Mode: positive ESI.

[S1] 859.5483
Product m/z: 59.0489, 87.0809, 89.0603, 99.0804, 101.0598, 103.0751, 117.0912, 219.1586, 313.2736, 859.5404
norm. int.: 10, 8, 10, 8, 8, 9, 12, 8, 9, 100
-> Small ions: 117.0912 C6H13O2+, 103.0751 C5H11O2+, 101.0598 C5H9O2+, 99.0804 C6H11O+, 89.0603 C4H9O2+, 87.0809 C5H11O+, 59.0489 C3H7O+. Possible markers: 89.0603 (polyethylene glycol unit). No confident formula. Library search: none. tR 40.9 min.

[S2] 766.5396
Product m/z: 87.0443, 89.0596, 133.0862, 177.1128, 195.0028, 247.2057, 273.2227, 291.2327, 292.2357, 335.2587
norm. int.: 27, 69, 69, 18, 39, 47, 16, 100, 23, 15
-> C39H76NO13+; most likely C39H72O13 as [M+NH4]+. No structure assigned. Estimated probability 0.75. tR 41.5 min.
Peaks:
  m/z 87.0443 C4H7O2+
  m/z 89.0596 C4H9O2+
  m/z 133.0862 C6H13O3+
  m/z 177.1128 C8H17O4+
  m/z 247.2057 C17H27O+
  m/z 273.2227 C19H29O+
  m/z 291.2327 C19H31O2+
  m/z 335.2587 C21H35O3+
Structure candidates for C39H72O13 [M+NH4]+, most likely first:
  0.38 CCCCCCCCCc1ccc(OCCOCCOCCOCCOCCOCCOCCOCCOCCOCCOCCOCCO)cc1
  0.62 other

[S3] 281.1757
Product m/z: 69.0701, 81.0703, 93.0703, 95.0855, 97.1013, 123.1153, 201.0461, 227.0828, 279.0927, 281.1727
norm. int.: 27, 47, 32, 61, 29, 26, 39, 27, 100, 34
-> Small ions: 97.1013 C7H13+, 95.0855 C7H11+, 93.0703 C7H9+, 81.0703 C6H9+, 69.0701 C5H9+. No confident formula. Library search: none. tR 41.0 min.

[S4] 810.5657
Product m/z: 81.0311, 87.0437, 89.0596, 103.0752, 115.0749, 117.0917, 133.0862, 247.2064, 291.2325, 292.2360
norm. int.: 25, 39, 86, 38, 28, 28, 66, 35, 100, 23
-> C41H80NO14+; most likely C41H76O14 as [M+NH4]+. No structure assigned. Likely class: Phenol ethers. Estimated probability 0.75. tR 41.2 min.
Peaks:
  m/z 87.0437 C4H7O2+
  m/z 89.0596 C4H9O2+
  m/z 103.0752 C5H11O2+
  m/z 115.0749 C6H11O2+
  m/z 117.0917 C6H13O2+
  m/z 133.0862 C6H13O3+
  m/z 247.2064 C17H27O+
  m/z 291.2325 C19H31O2+
Structure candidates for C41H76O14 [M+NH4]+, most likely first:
  0.43 CCCCCCCCCc1ccc(OCCOCCOCCOCCOCCOCCOCCOCCOCCOCCOCCOCCOCCO)cc1
  0.57 other

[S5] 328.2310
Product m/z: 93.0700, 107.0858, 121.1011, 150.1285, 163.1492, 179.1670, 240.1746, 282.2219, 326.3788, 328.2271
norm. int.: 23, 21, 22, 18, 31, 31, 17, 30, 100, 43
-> C21H30NO2+; most likely C21H29NO2 as [M+H]+. No structure assigned. Estimated probability 0.81. tR 41.4 min.
Peaks:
  m/z 93.0700 C7H9+
  m/z 107.0858 C8H11+
  m/z 121.1011 C9H13+
  m/z 150.1285 C10H16N+ loss of C11H14O2
  m/z 163.1492 C12H19+ loss of C9H11NO2
  m/z 240.1746 C17H22N+ loss of C4H8O2
  m/z 282.2219 C20H28N+ loss of CH2O2
  m/z 328.2271 C21H30NO2+ precursor

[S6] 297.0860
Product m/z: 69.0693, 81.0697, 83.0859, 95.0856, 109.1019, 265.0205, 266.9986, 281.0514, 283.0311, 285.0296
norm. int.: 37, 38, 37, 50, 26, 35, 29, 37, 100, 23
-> Likely metal adduct ion. Estimated probability 0.59. tR 41.3 min.

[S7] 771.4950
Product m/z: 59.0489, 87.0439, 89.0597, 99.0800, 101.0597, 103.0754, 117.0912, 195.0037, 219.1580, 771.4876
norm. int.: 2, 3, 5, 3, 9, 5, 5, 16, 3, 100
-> Small ions: 117.0912 C6H13O2+, 103.0754 C5H11O2+, 101.0597 C5H9O2+, 89.0597 C4H9O2+, 87.0439 C4H7O2+, 59.0489 C3H7O+. Possible markers: 89.0597 (polyethylene glycol unit). No confident formula. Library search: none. tR 41.3 min.

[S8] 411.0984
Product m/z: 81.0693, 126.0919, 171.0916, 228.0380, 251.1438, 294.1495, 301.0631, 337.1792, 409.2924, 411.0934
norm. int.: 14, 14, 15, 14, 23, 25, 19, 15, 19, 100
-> Small ions: 171.0916 C11H11N2+, 126.0919 C7H12NO+. No confident formula. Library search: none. tR 41.3 min.

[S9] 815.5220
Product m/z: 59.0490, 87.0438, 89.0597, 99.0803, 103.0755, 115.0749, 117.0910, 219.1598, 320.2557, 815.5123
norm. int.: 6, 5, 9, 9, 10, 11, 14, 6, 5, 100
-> Small ions: 117.0910 C6H13O2+, 103.0755 C5H11O2+, 99.0803 C6H11O+, 89.0597 C4H9O2+, 87.0438 C4H7O2+, 59.0490 C3H7O+. Possible markers: 89.0597 (polyethylene glycol unit). No confident formula. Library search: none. tR 41.1 min.

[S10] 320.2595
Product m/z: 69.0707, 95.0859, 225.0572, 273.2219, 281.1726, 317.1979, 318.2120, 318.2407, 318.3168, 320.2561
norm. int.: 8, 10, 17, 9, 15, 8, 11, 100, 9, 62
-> Composition C18H35NNaO2+; not identified further. Another ion of the same compound would help confirm this. tR 41.0 min.

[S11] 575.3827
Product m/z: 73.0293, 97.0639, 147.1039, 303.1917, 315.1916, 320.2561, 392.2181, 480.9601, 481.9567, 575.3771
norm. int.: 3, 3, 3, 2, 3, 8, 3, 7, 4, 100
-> No confident formula. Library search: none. tR 41.2 min.

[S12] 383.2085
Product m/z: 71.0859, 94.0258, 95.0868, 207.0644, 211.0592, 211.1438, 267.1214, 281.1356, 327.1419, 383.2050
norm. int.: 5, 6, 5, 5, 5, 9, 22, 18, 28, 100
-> Precursor loses C4H8 to 327.1419. Small ions: 71.0859 C5H11+. No confident formula. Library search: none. tR 41.4 min.

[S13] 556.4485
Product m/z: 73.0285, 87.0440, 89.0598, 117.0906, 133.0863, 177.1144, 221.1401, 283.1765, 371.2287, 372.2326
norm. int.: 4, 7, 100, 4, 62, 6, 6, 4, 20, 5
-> Likely Octaethylene glycol monododecyl ether, CCCCCCCCCCCCOCCOCCOCCOCCOCCOCCOCCOCCO or a close isomer (C28H58O9, [M+NH4]+). Likely class: Organooxygen compounds. Estimated probability 0.70. tR 41.2 min.
Peaks:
  m/z 87.0440 C4H7O2+
  m/z 89.0598 C4H9O2+
  m/z 133.0863 C6H13O3+
  m/z 371.2287 C16H35O9+ loss of C12H27N
Structure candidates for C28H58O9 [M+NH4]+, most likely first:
  0.70 Octaethylene glycol monododecyl ether, CCCCCCCCCCCCOCCOCCOCCOCCOCCOCCOCCOCCO
  0.30 other

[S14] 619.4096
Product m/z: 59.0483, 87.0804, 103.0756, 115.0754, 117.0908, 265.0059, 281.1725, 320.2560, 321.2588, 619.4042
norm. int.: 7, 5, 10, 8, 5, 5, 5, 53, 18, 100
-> Small ions: 117.0908 C6H13O2+, 115.0754 C6H11O2+, 103.0756 C5H11O2+, 87.0804 C5H11O+. No confident formula. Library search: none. tR 41.1 min.

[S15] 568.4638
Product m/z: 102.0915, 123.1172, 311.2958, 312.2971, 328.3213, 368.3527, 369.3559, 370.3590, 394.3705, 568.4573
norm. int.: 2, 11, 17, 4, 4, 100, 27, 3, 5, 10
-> C33H62NO6+; most likely C33H61NO6 as [M+H]+. No structure assigned. Estimated probability 0.85. tR 41.1 min.
Peaks:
  m/z 123.1172 C9H15+
  m/z 311.2958 C20H39O2+
  m/z 368.3527 C23H46NO2+
  m/z 568.4573 C33H62NO6+ precursor
Structure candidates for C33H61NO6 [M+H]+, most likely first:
  0.21 CCCCCCCCCCCCCCCCCC(=O)OCCN1C(C)(C)CC(OC(=O)CCC(=O)O)CC1(C)C (in silico)
  0.79 other

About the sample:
Instrument: maXis
Preparation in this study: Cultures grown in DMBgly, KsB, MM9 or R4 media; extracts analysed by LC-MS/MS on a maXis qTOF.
Sample metadata: medium: MM9; run type: medium control
Title: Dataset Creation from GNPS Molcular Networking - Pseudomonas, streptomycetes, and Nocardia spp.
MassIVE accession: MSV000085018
